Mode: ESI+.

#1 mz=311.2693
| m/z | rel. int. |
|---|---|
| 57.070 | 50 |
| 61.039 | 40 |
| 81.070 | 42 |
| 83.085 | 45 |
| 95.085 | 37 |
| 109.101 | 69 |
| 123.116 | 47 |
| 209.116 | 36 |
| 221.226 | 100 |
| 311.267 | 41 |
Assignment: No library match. Formula candidates: C18H35N2O2+, score 0.34. Fragments with one fitting formula: 123.116 C9H15+, 109.101 C8H13+, 83.085 C6H11+, 81.070 C6H9+, 57.070 C4H9+.

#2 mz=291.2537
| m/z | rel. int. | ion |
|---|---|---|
| 42.034 | 8 |  |
| 43.055 | 35 | C3H7+ |
| 45.034 | 100 | C2H5O+ |
| 57.070 | 62 | C4H9+ |
| 71.086 | 22 |  |
| 85.102 | 14 | C6H13+ |
| 89.060 | 38 |  |
| 164.871 | 15 |  |
| 219.174 | 60 |  |
| 243.252 | 8 |  |
Assignment: Best ion formula, uncertain: C16H35O4+. This spectrum alone may not be enough to confirm it. Estimated probability 0.68.
Possible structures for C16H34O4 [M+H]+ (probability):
2-[2-(2-decoxyethoxy)ethoxy]ethanol, CCCCCCCCCCOCCOCCOCCO, p=0.16
something else, p=0.84

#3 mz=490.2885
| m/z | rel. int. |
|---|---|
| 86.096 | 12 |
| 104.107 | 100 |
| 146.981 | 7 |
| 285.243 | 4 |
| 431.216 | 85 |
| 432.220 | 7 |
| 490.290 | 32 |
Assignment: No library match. Formula: undetermined. Fragments with one fitting formula: 104.107 C5H14NO+, 86.096 C5H12N+.

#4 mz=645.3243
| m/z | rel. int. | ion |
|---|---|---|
| 121.050 | 4 | C4H9O4+ |
| 331.152 | 5 |  |
| 349.149 | 4 | C15H25O9+ |
| 451.283 | 5 |  |
| 469.292 | 72 | C27H42NaO5+ loss of C6H8O6 |
| 470.295 | 6 |  |
| 494.231 | 9 |  |
| 537.246 | 5 |  |
| 581.236 | 12 |  |
| 645.322 | 100 | precursor |
Assignment: C33H50NaO11+; most likely C33H50O11 as [M+Na]+. No structure assigned. Estimated probability 0.90.

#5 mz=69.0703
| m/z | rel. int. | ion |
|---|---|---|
| 41.039 | 100 | C3H5+ loss of C2H4 |
| 51.940 | 8 |  |
Assignment: The ion is C5H9+. May be an in-source fragment. Estimated probability 0.93.

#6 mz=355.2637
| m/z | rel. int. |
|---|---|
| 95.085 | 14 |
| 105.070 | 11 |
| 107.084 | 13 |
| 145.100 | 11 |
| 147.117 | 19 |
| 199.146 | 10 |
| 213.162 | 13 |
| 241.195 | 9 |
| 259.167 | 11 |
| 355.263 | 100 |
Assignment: The ion is C24H35O2+.

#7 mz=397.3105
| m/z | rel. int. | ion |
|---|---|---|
| 81.070 | 53 | C6H9+ |
| 95.086 | 44 | C7H11+ |
| 105.070 | 29 | C8H9+ |
| 121.101 | 27 | C9H13+ |
| 123.117 | 20 | C9H15+ |
| 145.101 | 63 | C11H13+ |
| 147.116 | 27 | C11H15+ |
| 159.116 | 76 |  |
| 161.131 | 24 |  |
| 397.308 | 100 | precursor |
Assignment: The ion is C27H41O2+. Estimated probability 0.91.

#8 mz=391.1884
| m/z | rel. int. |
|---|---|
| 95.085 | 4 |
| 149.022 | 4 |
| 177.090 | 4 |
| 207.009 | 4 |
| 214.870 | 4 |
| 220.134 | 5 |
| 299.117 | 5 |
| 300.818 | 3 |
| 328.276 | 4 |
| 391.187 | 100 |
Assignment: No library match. Formula: undetermined. Fragments with one fitting formula: 95.085 C7H11+.

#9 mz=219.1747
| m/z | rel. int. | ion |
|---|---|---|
| 41.039 | 9 | C3H5+ loss of C12H18O |
| 57.070 | 100 | C4H9+ loss of C11H14O |
| 58.961 | 6 |  |
| 81.070 | 6 | C6H9+ loss of C9H14O |
| 119.084 | 6 |  |
| 128.873 | 6 |  |
| 159.115 | 7 |  |
| 161.133 | 6 |  |
| 203.141 | 11 |  |
| 219.174 | 68 | precursor |
Assignment: Best ion formula, uncertain: C15H23O+. This spectrum alone may not be enough to confirm it. Estimated probability 0.84.
Possible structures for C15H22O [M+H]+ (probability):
C=C1C=C(C(C)(C)C)C(=O)C(C(C)(C)C)=C1, p=0.13
3,5-Di-tert-butylbenzaldehyde, CC(C)(C)c1cc(C=O)cc(C(C)(C)C)c1, p=0.04
something else, p=0.83

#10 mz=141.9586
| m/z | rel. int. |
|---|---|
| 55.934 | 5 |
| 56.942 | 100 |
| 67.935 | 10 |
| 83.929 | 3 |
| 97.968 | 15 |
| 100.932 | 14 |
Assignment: Reads as inorganic or metal-containing ion. Estimated probability 0.80.

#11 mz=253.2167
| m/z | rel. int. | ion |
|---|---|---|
| 43.055 | 60 | C3H7+ |
| 55.055 | 61 | C4H7+ loss of C12H22O2 |
| 57.034 | 100 | C3H5O+ loss of C13H24O |
| 57.071 | 99 |  |
| 69.070 | 79 | C5H9+ loss of C11H20O2 |
| 71.050 | 76 | C4H7O+ loss of C12H22O |
| 81.070 | 81 | C6H9+ loss of C10H20O2 |
| 83.085 | 65 | C6H11+ loss of C10H18O2 |
| 95.086 | 96 | C7H11+ loss of C9H18O2 |
| 109.100 | 64 | C8H13+ loss of C8H16O2 |
Assignment: The ion is C16H29O2+. A better scan would help confirm this. Estimated probability 0.95.

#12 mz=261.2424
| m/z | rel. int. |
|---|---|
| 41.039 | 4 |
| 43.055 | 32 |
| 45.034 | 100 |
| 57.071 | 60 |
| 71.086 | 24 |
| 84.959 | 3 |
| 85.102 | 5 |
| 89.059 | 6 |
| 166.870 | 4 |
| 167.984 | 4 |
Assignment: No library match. Formula: undetermined. Fragments with one fitting formula: 71.086 C5H11+, 43.055 C3H7+.

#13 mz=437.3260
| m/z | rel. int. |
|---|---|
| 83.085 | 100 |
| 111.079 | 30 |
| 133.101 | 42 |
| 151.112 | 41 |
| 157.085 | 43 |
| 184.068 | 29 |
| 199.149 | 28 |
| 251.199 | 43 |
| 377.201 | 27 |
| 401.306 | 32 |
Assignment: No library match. Formula: undetermined. Fragments with one fitting formula: 151.112 C10H15O+, 133.101 C10H13+, 83.085 C6H11+.

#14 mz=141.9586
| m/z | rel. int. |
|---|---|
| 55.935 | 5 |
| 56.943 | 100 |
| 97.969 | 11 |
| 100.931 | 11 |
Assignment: Reads as inorganic or metal-containing ion. Estimated probability 0.80.

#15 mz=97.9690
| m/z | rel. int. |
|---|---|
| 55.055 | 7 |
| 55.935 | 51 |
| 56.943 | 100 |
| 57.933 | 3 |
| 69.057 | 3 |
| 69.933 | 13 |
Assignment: Reads as inorganic or metal-containing ion. Estimated probability 0.80.

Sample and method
Source: Homo sapiens
Acquired on: 6545 Q-TOF LC/MS
Study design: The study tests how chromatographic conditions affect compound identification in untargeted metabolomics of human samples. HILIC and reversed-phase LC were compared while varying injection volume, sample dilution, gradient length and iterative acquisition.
Dose: 10 uL injection
Dataset: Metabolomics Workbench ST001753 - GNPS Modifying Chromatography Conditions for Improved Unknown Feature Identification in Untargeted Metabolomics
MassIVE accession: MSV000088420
